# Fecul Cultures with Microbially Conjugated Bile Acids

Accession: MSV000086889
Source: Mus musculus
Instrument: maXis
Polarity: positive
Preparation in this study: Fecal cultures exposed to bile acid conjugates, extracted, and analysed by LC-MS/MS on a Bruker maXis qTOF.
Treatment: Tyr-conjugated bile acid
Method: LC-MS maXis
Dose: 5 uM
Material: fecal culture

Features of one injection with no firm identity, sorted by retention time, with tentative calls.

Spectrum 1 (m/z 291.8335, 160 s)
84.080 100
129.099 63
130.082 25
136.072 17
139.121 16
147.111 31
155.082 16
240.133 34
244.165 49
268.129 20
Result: Low-mass fragments fit 84.080 C5H10N+. Commonly read as 84.080 (lysine or pipecolate immonium), though other structures fit. No formula scored well. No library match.

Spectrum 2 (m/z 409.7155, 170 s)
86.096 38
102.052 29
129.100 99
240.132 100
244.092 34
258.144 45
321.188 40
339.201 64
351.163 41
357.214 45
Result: Low-mass fragments fit 86.096 C5H12N+. Commonly read as 86.096 (leucine or isoleucine immonium), though other structures fit. No formula scored well. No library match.

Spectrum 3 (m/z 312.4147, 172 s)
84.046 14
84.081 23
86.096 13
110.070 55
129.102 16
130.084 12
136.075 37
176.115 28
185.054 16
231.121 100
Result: Low-mass fragments fit 86.096 C5H12N+, 84.081 C5H10N+. Commonly read as 84.081 (lysine or pipecolate immonium), though other structures fit. No formula scored well. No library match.

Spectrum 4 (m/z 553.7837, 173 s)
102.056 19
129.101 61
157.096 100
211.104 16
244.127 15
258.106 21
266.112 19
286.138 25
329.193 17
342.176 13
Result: Low-mass fragments fit 129.101 C6H13N2O+. No formula scored well. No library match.

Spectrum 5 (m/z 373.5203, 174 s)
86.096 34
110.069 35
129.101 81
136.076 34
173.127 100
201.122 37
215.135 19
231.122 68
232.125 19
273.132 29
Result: Low-mass fragments fit 86.096 C5H12N+. Commonly read as 86.096 (leucine or isoleucine immonium), though other structures fit. No formula scored well. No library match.

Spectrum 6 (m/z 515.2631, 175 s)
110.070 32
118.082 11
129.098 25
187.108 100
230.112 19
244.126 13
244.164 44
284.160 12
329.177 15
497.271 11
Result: Low-mass fragments fit 110.070 C5H8N3+. Commonly read as 110.070 (histidine immonium), though other structures fit. No formula scored well. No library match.

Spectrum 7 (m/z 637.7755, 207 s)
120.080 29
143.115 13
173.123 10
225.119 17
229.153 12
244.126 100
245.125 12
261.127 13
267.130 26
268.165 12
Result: Low-mass fragments fit 120.080 C8H10N+. Commonly read as 120.080 (phenylalanine immonium), though other structures fit. No formula scored well. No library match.

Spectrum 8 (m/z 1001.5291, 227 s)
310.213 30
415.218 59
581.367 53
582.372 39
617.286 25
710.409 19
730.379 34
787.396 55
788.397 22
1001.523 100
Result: Tentatively CC(C)CC(NC(=O)C(NC(=O)C1CCCN1C(=O)C(CCC(=O)O)NC(=O)C(CCC(N)=O)NC(=O)C(N)Cc1ccc(O)cc1)C(C)C)C(=O)NCC(=O)N1CCCC1C(=O)NC(C(=O)O)C(C)C or a related isomer (C47H72N10O14, [M+H]+). A better scan would help confirm this.
Peak assignments: 310.213: C21H28NO+ | 1001.523: C47H73N10O14+ (precursor)
Chance of each structure for C47H72N10O14 [M+H]+: 31% CC(C)CC(NC(=O)C(NC(=O)C1CCCN1C(=O)C(CCC(=O)O)NC(=O)C(CCC(N)=O)NC(=O)C(N)Cc1ccc(O)cc1)C(C)C)C(=O)NCC(=O)N1CCCC1C(=O)NC(C(=O)O)C(C)C | 69% not listed

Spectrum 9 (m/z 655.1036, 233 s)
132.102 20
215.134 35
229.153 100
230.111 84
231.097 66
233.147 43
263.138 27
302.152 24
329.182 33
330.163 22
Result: No formula scored well. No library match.

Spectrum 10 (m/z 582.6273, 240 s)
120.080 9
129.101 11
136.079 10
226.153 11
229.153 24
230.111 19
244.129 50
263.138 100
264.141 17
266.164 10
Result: Low-mass fragments fit 120.080 C8H10N+. No formula scored well. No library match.

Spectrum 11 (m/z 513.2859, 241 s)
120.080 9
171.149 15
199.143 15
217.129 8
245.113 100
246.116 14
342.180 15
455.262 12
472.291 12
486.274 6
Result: Low-mass fragments fit 171.149 C9H19N2O+, 120.080 C8H10N+. No formula scored well. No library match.

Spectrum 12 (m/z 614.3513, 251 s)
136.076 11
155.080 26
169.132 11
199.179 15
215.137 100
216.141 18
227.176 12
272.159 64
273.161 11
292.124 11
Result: No formula scored well. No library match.

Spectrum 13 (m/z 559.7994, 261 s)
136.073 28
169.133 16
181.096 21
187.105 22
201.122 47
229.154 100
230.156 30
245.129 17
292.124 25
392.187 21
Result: No formula scored well. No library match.

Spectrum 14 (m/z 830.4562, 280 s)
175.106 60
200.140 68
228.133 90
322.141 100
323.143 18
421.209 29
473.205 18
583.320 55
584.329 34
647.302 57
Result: No formula scored well. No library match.

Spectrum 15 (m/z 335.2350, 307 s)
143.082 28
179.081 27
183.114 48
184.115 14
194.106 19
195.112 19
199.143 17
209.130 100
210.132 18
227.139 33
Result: Tentative composition C24H31O+. May be an in-source fragment. Some main peaks are unassigned, so the spectrum may be mixed.

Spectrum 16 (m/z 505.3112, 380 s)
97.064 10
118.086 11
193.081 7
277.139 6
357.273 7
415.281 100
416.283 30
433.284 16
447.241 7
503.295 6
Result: Tentative composition C27H46NaO7+.
Peak assignments: 97.064: C6H9O+ | 193.081: C9H14NaO3+

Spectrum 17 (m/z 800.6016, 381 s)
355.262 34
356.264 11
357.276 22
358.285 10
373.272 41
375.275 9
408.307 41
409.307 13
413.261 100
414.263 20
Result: Tentative composition C48H82NO8+.
Peak assignments: 355.262: C24H35O2+ | 357.276: C24H37O2+ | 358.285: C24H38O2+• | 373.272: C24H37O3+ | 408.307: C24H42NO4+

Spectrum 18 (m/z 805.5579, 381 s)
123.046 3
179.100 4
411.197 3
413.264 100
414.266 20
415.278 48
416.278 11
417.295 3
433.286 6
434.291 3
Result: Tentative composition C48H78NaO8+. Another ion of the same compound would help confirm this.
